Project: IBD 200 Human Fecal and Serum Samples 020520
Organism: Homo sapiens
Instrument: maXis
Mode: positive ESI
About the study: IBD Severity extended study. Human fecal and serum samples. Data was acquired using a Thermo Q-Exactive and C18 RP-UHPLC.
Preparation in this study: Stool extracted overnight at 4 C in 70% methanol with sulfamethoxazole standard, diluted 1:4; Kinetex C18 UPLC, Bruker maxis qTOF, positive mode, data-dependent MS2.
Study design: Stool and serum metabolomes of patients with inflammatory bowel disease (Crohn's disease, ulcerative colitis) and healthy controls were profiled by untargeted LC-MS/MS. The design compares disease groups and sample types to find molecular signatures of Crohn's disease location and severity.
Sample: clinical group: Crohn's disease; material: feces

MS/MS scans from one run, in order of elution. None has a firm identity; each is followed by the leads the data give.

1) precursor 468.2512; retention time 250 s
strong (>30%): 344.172 [C19H24N2O4+•]
medium (5-30%): 110.071 [C5H8N3+] 156.078 157.080 285.158 [C14H23NO5+•] 343.166 [C19H23N2O4+] 345.178
What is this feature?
Best ion formula, uncertain: C26H34N3O5+. This spectrum alone may not be enough to confirm it. Confidence 0.75.

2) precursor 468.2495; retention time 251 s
strong (>30%): 285.160 [C17H21N2O2+] 344.174 [C19H24N2O4+•]
medium (5-30%): 156.076 [C6H10N3O2+] 180.103 [C10H14NO2+] 271.143 [C16H19N2O2+] 272.141 280.146 286.161 343.165 [C19H23N2O4+] 345.172 [C23H23NO2+•] 346.164 [C19H24NO5+]
weak (<5%): 273.140 [C19H17N2+] 311.080 466.291
Identity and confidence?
Best ion formula, uncertain: C26H34N3O5+. Possibly formed in the source. Confidence 0.78.

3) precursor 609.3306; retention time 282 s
strong (>30%): 180.102 [C10H14NO2+] 303.170 [C17H23N2O3+]
medium (5-30%): 124.076 [C7H10NO+] 181.104 301.164 304.173 484.245 485.249
weak (<5%): 86.098
Identity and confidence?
Likely formula C33H44N4O7 ([M+H]+, ion C33H45N4O7+). Likely class: Tetrapyrroles and derivatives. Confidence 0.86.
Possible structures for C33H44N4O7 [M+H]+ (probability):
  CCC1=C(C)C(Cc2[nH]c(Cc3[nH]c(CC4NC(=O)C(C)=C4CCO)c(C)c3CCC(=O)O)c(CCC(=O)O)c2C)NC1=O 0.30
  CC=C1C(=O)NC(Cc2[nH]c(Cc3[nH]c(=CC4NC(=O)C(C)C4CC)c(=CO)c3CCC(=O)O)c(CCC(=O)O)c2C)C1C 0.04
  CCC1C(=O)NC(Cc2[nH]c(Cc3[nH]c(C=C4NC(=O)C(C)C4CC)c(C)c3CCC(=O)O)c(CCC(=O)O)c2C)C1=CO 0.04
  something else 0.62

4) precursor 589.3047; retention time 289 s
strong (>30%): 464.219 465.223 [C26H31N3O5+•] 466.232 [C26H32N3O5+]
medium (5-30%): 333.183 348.207 [C22H26N3O+] 392.195 [C23H26N3O3+] 405.205 [C26H29O4+] 406.212 [C24H28N3O3+] 421.237 422.240 447.218 [C28H31O5+] 467.239 [C26H33N3O5+•] 589.302 [C33H41N4O6+ precursor]
weak (<5%): 299.139 [C17H19N2O3+] 346.195 349.208 393.202 [C20H29N2O6+] 463.205 [C30H27N2O3+]
Best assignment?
Likely formula C33H40N4O6 ([M+H]+, ion C33H41N4O6+). Likely class: Tetrapyrroles and derivatives. Confidence 0.86.
Possible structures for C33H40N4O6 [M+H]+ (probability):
  CC=C1C(=CC2=NC(=Cc3[nH]c(CC4NC(=O)C(CC)=C4C)c(C)c3CCC(=O)O)C(CCC(=O)O)=C2C)NC(=O)C1C (in silico) 0.13
  something else 0.87

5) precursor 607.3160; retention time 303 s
strong (>30%): 148.076 [C9H10NO+] 166.086 [C9H12NO2+] 291.171 [C16H23N2O3+]
medium (5-30%): 180.101 [C10H14NO2+] 273.158 [C16H21N2O2+] 274.163 287.139 [C16H19N2O3+] 301.153 303.173 482.234 [C31H32NO4+]
weak (<5%): 149.080 167.091 292.174 304.173 483.236 [C28H35O7+]
What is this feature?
Best ion formula, uncertain: C33H43N4O7+. Likely class: Tetrapyrroles and derivatives. This scan alone may not settle the call. Confidence 0.87.

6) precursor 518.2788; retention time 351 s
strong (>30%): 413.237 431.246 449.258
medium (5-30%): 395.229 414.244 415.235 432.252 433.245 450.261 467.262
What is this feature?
Formula candidates: C25H44NO8S+ (93% of fragment height). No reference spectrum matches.

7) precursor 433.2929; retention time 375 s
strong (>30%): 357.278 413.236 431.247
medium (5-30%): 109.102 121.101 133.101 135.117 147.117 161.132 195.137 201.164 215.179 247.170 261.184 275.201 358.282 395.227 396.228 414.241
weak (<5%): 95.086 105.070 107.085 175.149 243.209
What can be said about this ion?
The ion is C24H42NaO5+. Another ion of the same compound would help confirm this. Much of the strong signal is not assigned to this ion.

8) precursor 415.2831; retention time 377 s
strong (>30%): 415.281 [C24H40NaO4+ precursor]
medium (5-30%): 95.085 [C7H11+] 107.087 109.101 [C8H13+] 121.101 [C9H13+] 135.116 [C10H15+] 147.116 [C11H15+] 149.133 [C11H17+] 161.132 [C12H17+] 189.162 221.152 247.170 [C16H23O2+] 275.200 357.278 358.279 395.223 396.231 413.234
weak (<5%): 81.070 [C6H9+] 93.071 [C7H9+] 105.069 [C8H9+] 119.086 [C9H11+] 133.100 175.146 201.165 [C15H21+] 213.165 215.179 [C16H23+] 229.193
Best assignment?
The ion is C24H40NaO4+. Likely class: Steroids and steroid derivatives. Confidence 1.00.

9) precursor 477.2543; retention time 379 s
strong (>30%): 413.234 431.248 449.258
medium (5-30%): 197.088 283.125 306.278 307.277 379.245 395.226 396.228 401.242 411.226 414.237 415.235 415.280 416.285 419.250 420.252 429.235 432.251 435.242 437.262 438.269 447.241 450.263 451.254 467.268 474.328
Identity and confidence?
Neutral losses: CO to 449.258, CH2O to 447.241, CH2O2 to 431.248. No formula scored well. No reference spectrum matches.

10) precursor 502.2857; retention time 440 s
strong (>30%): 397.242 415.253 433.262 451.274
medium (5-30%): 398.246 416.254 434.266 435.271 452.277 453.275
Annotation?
Formula candidates: C25H44NO7S+ (95% of fragment height). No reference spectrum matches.

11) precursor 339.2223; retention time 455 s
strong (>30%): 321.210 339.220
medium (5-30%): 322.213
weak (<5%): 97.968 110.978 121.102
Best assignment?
Neutral losses: H2O to 321.210. Fragments with one fitting formula: 121.102 C9H13+. Formula candidates: C17H31N4OS+ (52% of fragment height). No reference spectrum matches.

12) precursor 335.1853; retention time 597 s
strong (>30%): 69.071 [C5H9+] 79.055 [C6H7+] 81.070 [C6H9+] 83.086 [C6H11+] 93.071 [C7H9+] 95.085 [C7H11+] 97.065 [C6H9O+] 97.102 [C7H13+] 100.076 107.086 [C8H11+] 109.102 [C8H13+] 111.080 [C7H11O+] 114.091 121.101 [C9H13+] 135.117 [C10H15+] 139.110 [C7H16NaO+]
medium (5-30%): 71.087 72.082 85.102 [C6H13+] 86.060 111.117 [C8H15+] 123.117 [C9H15+] 125.096 [C8H13O+] 128.108 142.123 149.133 [C11H17+] 163.149 [C12H19+] 296.333
Best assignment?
Best ion formula, uncertain: C17H28NaO5+. This spectrum alone may not be enough to confirm it. Confidence 0.65.
Possible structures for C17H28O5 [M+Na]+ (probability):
  Arteether, CCOC1OC2OC3(C)CCC4C(C)CCC(C1C)C24OO3 0.06
  C=CCC1(C)C2OC(C)(C)OC2OC1(C)C1COC(C)(C)O1 0.04
  something else 0.90

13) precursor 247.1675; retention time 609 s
strong (>30%): 124.087 [C6H10N3+]
medium (5-30%): 83.061 [C4H7N2+] 107.060 [C6H7N2+] 118.969 125.091 148.086 [C8H10N3+ (loss of C4H9N3)]
weak (<5%): 66.034 [C4H4N+] 115.965
Best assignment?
Best ion formula, uncertain: C12H19N6+. Confidence 0.74.

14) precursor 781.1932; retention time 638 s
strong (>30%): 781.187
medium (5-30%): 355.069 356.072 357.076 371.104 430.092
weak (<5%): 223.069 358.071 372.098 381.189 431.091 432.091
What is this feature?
Reads as siloxane background ion. This scan alone may not settle the call. Confidence 0.93.

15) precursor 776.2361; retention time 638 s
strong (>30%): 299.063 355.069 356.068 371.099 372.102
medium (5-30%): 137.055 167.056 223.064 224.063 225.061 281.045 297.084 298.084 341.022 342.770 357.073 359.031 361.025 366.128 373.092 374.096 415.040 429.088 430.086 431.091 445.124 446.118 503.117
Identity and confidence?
Reads as siloxane background ion. Confidence 0.95.

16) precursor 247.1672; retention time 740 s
strong (>30%): 124.087 [C6H10N3+]
medium (5-30%): 107.061 [C6H7N2+] 148.086 [C8H10N3+ (loss of C4H9N3)]
weak (<5%): 83.062 125.089
Which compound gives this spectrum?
Best ion formula, uncertain: C12H19N6+. Confidence 0.74.

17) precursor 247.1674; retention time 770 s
strong (>30%): 124.087 [C6H10N3+]
medium (5-30%): 66.036 83.061 [C4H7N2+] 107.060 [C6H7N2+] 125.090 148.088
weak (<5%): 165.115
What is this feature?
Best ion formula, uncertain: C12H19N6+. Confidence 0.74.

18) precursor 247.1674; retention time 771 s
strong (>30%): 124.087 [C6H10N3+]
medium (5-30%): 66.034 [C4H4N+] 83.061 [C4H7N2+] 107.060 [C6H7N2+] 148.087 [C8H10N3+ (loss of C4H9N3)]
Which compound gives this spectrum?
Best ion formula, uncertain: C12H19N6+. Confidence 0.74.

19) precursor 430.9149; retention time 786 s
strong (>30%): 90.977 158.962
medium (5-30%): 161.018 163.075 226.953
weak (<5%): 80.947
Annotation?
Reads as inorganic or metal-containing ion. Confidence 0.80.
